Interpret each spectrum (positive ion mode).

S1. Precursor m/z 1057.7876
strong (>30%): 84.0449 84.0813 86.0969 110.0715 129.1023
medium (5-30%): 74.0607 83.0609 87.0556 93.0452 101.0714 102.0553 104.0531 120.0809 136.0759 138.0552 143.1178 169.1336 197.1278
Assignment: Small ions: 138.0552 C7H8NO2+, 120.0809 C8H10N+, 110.0715 C5H8N3+, 102.0553 C4H8NO2+, 101.0714 C4H9N2O+, 93.0452 C5H5N2+, 87.0556 C3H7N2O+, 86.0969 C5H12N+, 84.0813 C5H10N+, 84.0449 C4H6NO+, 83.0609 C4H7N2+, 74.0607 C3H8NO+. Observed at 363 s.

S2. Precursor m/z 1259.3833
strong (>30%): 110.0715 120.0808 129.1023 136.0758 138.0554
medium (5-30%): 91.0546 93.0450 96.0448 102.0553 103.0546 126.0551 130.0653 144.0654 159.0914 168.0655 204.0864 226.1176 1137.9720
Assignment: Small ions: 144.0654 C6H10NO3+, 138.0554 C7H8NO2+, 130.0653 C9H8N+, 120.0808 C8H10N+, 110.0715 C5H8N3+, 103.0546 C8H7+, 102.0553 C4H8NO2+, 96.0448 C5H6NO+, 93.0450 C5H5N2+, 91.0546 C7H7+. Observed at 366 s.

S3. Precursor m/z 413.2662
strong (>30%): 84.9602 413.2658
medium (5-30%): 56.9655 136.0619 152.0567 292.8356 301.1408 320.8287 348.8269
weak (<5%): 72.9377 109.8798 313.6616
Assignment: Tentative composition C24H38NaO4+. Observed at 368 s.

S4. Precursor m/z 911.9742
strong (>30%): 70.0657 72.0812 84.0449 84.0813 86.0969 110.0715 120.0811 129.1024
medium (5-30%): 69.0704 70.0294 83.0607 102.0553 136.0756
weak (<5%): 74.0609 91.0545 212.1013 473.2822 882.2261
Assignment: Small ions: 120.0811 C8H10N+, 110.0715 C5H8N3+, 102.0553 C4H8NO2+, 86.0969 C5H12N+, 84.0813 C5H10N+, 84.0449 C4H6NO+, 83.0607 C4H7N2+, 72.0812 C4H10N+, 70.0657 C4H8N+, 70.0294 C3H4NO+, 69.0704 C5H9+. Observed at 369 s.

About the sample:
Source: Mus musculus
Acquired on: Q Exactive
Sample: method: C8 column, positive mode, Q Exactive; latitude and longitude as deposited: 35.19 N, 97.44 W; extract: methanol-water (1:1); material: heart slices
Study: Carnitine Heart Slices Positive Mode 452019
